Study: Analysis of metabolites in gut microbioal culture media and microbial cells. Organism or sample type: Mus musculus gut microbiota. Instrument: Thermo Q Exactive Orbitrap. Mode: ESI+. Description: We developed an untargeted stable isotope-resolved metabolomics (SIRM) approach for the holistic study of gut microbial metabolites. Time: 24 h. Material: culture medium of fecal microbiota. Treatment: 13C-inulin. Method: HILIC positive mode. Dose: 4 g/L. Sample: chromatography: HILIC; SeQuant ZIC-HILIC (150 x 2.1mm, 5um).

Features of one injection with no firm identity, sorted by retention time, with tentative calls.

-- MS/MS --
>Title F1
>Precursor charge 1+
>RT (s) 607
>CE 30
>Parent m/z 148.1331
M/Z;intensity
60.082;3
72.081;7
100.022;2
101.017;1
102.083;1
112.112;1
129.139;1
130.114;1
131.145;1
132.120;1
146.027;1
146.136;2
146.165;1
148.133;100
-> Mass differences fit 2 H2O to 112.112. Likely formula C7H17NO2 ([M+H]+, ion C7H18NO2+).

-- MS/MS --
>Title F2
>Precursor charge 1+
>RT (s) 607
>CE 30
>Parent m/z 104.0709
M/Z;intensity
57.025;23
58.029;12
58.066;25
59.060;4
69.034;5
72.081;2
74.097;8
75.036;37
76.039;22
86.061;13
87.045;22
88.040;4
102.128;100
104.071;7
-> Mass differences fit NH3 to 87.045, H2O to 86.061, C2H4 to 76.039, CH2O2 to 58.066. Assigned ions: 87.045 C4H7O2+, 86.061 C4H8NO+, 76.039 C2H6NO2+, 58.066 C3H8N+. Composition C4H10NO2+; not identified further. Much of the strong signal is not assigned to this ion.

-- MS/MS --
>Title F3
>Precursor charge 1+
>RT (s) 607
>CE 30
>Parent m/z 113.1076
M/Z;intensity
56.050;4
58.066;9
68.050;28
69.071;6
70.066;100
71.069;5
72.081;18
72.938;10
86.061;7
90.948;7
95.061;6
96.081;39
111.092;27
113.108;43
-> Mass differences fit NH3 to 96.081, C2H7N to 68.050. Fragments: 96.081 C6H10N+, 72.081 C4H10N+, 70.066 C4H8N+, 68.050 C4H6N+. Likely formula C6H12N2 ([M+H]+, ion C6H13N2+). Confidence 0.86.

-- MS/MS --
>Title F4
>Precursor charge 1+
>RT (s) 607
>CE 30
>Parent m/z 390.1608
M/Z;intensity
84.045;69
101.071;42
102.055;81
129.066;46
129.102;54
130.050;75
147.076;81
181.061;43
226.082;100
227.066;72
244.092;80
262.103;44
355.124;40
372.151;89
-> Mass differences fit H2O to 372.151, H2O + NH3 to 355.124. Fragment formulas: 372.151 C14H22N5O7+, 226.082 C9H12N3O4+, 147.076 C5H11N2O3+, 102.055 C4H8NO2+. Tentatively Gln-Asp-Gln, NC(=O)CCC(N)C(=O)NC(CC(=O)O)C(=O)NC(CCC(N)=O)C(=O)O or a related isomer (C14H23N5O8, [M+H]+). Confidence 0.52.
Possible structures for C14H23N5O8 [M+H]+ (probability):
- 0.15 Gln-Asp-Gln, NC(=O)CCC(N)C(=O)NC(CC(=O)O)C(=O)NC(CCC(N)=O)C(=O)O
- 0.85 none of these

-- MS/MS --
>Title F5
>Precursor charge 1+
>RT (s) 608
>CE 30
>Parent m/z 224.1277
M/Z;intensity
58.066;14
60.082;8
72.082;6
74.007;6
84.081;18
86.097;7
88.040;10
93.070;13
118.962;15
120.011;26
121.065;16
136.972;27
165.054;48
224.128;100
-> Mass differences fit C3H9N to 165.054. Best ion formula, uncertain: C12H18NO3+. Confidence 0.77.

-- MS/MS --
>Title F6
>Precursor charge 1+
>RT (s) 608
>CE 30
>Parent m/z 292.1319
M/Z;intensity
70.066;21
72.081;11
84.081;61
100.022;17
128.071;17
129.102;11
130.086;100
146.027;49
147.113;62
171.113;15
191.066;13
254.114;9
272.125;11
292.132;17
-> Likely formula C11H21N3O4S ([M+H]+, ion C11H22N3O4S+). Likely class: Carboxylic acids and derivatives. Confidence 0.76.

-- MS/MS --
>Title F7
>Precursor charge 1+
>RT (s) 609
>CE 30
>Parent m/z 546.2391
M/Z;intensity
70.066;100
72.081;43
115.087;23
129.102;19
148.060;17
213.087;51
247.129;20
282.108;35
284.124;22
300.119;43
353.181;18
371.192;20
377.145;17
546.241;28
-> Best ion formula, uncertain: C22H36N5O11+. This spectrum alone may not be enough to confirm it. Confidence 0.80.
Possible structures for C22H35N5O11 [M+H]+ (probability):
- 0.15 CC(C)C(NC(=O)C(N)CC(=O)O)C(=O)N1CCCC1C(=O)NC(CO)C(=O)NC(CCC(=O)O)C(=O)O (in silico)
- 0.85 none of these

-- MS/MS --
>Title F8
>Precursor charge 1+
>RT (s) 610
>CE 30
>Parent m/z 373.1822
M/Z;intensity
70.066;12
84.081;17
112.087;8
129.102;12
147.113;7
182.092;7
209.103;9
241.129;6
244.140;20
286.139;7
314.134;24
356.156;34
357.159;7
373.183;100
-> Mass differences fit NH3 to 356.156, C5H7NO3 to 244.140. Small ions: 147.113 C6H15N2O2+, 129.102 C6H13N2O+, 112.087 C5H10N3+, 84.081 C5H10N+, 70.066 C4H8N+. Often a marker: 84.081 (lysine or pipecolate immonium), 70.066 (proline immonium); isomers are possible. Ranked ion formulas (unconfirmed): C14H25N6O6+, score 0.54. Top candidate: [M+H]+ of C14H24N6O6. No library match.
